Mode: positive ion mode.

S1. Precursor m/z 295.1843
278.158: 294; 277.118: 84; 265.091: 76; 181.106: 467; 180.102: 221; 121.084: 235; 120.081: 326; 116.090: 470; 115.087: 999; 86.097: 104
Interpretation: Precursor loses NH3 to 278.158. Small ions: 120.081 C8H10N+, 115.087 C5H11N2O+, 86.097 C5H12N+. Possible markers: 120.081 (phenylalanine immonium). Formula: undetermined. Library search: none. It comes off at 153 s.

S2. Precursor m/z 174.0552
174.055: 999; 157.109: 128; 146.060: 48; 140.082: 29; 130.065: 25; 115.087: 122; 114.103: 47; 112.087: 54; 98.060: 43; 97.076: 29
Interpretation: Ion formula probably C10H8NO2+. This spectrum alone may not be enough to confirm it. It comes off at 59 s.

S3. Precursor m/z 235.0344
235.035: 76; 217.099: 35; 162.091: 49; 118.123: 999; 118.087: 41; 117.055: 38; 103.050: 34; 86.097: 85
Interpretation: Formula: undetermined. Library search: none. It comes off at 38 s.

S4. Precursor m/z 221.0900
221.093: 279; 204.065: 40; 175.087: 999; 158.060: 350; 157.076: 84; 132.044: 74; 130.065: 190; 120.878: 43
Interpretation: C11H13N2O3+; most likely C11H12N2O3 as [M+H]+. No structure assigned. Likely class: Carboxylic acids and derivatives. It comes off at 43 s.
Peak assignments: 130.065 C9H8N+ loss of C2H5NO3; 132.044 C8H6NO+ loss of C3H7NO2; 157.076 C10H9N2+ loss of CH2O2 + H2O; 158.060 C10H8NO+ loss of CH5NO2; 175.087 C10H11N2O+ loss of CH2O2; 204.065 C11H10NO3+ loss of NH3; 221.093 C11H13N2O3+ (precursor)
Chance of each structure: Oxindolylalanine, NC(CC1C(=O)Nc2ccccc21)C(=O)O as [M+H]+, p=10%; 2-hydroxy-tryptophan, NC(Cc1c(O)[nH]c2ccccc12)C(=O)O as [M+H]+, p=6%; NC(Cc1cccc(CC(=O)NO)c1)C(=O)O as [M+H-H2O]+, p=3%; none of these, p=81%

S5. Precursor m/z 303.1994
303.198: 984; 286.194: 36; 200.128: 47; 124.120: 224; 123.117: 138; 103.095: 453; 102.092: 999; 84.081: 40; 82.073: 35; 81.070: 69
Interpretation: [M+H]+ of C15H27NO5; best candidate, uncertain: CC1(C)CC(OC(=O)CCC(=O)O)CC(C)(C)N1CCO. What was isolated is the M+1 isotope of that ion. It comes off at 138 s.

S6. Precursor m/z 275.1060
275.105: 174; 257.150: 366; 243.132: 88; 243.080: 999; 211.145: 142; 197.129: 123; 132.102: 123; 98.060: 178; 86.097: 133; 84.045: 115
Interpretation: Ion formula probably C11H19N2O4S+. It comes off at 165 s.
Peak assignments: 84.045 C4H6NO+ loss of C7H13NO3S; 86.097 C5H12N+ loss of C6H7NO4S; 98.060 C5H8NO+ loss of C6H11NO3S; 132.102 C6H14NO2+ loss of C5H5NO2S; 197.129 C10H17N2O2+ loss of CH2O2S; 211.145 C11H19N2O2+ loss of O2S; 243.080 C10H15N2O3S+ loss of CH4O; 275.105 C11H19N2O4S+ (precursor)
Chance of each structure for C11H18N2O4S [M+H]+: COC(=O)CCCCC1SCC2NC(=O)NC21O, p=29%; COC(=O)CCCCC1C2NC(=O)NC2CS1=O (in silico), p=6%; none of these, p=65%

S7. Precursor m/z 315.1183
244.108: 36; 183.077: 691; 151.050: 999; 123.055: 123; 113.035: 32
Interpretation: Precursor loses C5H8O4 to 183.077. Small ions: 123.055 C6H7N2O+. Candidate ion formulas, none certain: C13H19N2O7+ (81% of fragment height). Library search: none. It comes off at 135 s.

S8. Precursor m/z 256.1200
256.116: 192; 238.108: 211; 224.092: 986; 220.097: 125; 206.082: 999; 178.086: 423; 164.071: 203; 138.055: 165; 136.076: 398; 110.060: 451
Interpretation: Small ions: 138.055 C7H8NO2+, 136.076 C8H10NO+, 110.060 C6H8NO+. Possible markers: 136.076 (tyrosine immonium). Formula: undetermined. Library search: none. It comes off at 174 s.

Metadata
Sample origin: Pseudo-nitzschia galaxiae
Mass spectrometer: Q-Exactive
Preparation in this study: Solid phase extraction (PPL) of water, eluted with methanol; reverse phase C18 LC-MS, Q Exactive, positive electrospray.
Extract: unfiltered
Material: culture dissolved organic matter
Study: Pseudonitzschia Metabolomes
Accession: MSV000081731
